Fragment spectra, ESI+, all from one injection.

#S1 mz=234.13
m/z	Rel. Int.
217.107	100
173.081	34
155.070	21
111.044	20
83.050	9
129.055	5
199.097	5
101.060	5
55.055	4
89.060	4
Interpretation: Unknown. It comes off at 2.1 min.

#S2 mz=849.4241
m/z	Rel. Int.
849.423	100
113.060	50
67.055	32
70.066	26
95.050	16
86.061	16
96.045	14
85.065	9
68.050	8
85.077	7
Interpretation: Fragments with one fitting formula: 113.060 C6H9O2+, 96.045 C5H6NO+, 95.050 C6H7O+, 86.061 C4H8NO+, 85.077 C4H9N2+, 85.065 C5H9O+. It comes off at 2.1 min.

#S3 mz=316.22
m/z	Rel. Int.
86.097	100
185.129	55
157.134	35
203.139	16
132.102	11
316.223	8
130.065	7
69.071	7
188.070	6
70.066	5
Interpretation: Fragments with one fitting formula: 132.102 C6H14NO2+, 86.097 C5H12N+. Possible markers: 86.097 (leucine or isoleucine immonium). It comes off at 2.1 min.

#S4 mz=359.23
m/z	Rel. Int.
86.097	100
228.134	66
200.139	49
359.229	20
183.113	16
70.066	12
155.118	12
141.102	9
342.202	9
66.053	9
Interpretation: Fragments with one fitting formula: 141.102 C7H13N2O+, 86.097 C5H12N+. Possible markers: 86.097 (leucine or isoleucine immonium). It comes off at 2.2 min.

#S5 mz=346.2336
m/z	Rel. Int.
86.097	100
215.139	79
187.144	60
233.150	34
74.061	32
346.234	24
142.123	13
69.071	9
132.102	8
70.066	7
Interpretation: Fragments with one fitting formula: 142.123 C8H16NO+, 132.102 C6H14NO2+, 86.097 C5H12N+, 74.061 C3H8NO+. Possible markers: 86.097 (leucine or isoleucine immonium). It comes off at 2.2 min.

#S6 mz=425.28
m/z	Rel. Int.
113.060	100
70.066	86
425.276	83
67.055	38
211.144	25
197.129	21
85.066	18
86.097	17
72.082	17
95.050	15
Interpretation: Fragments with one fitting formula: 113.060 C6H9O2+, 95.050 C6H7O+, 86.097 C5H12N+, 85.066 C5H9O+. Possible markers: 86.097 (leucine or isoleucine immonium). It comes off at 2.2 min.

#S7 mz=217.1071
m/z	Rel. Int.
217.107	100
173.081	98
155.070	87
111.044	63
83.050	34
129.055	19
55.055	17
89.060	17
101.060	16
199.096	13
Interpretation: Fragments with one fitting formula: 129.055 C6H9O3+, 111.044 C6H7O2+, 101.060 C5H9O2+, 89.060 C4H9O2+, 83.050 C5H7O+. Possible markers: 89.060 (polyethylene glycol unit). It comes off at 2.2 min.

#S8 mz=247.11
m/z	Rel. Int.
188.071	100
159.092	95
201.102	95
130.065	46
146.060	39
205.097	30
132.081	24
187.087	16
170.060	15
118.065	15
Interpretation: Fragments with one fitting formula: 118.065 C8H8N+. It comes off at 2.2 min.

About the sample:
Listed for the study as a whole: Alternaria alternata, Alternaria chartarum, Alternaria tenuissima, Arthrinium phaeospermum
MS platform: Q Exactive Plus
Preparation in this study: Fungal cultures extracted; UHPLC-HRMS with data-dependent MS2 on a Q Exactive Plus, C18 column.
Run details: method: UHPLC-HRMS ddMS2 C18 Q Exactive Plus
Project: environmental fungi dataset 01
Repository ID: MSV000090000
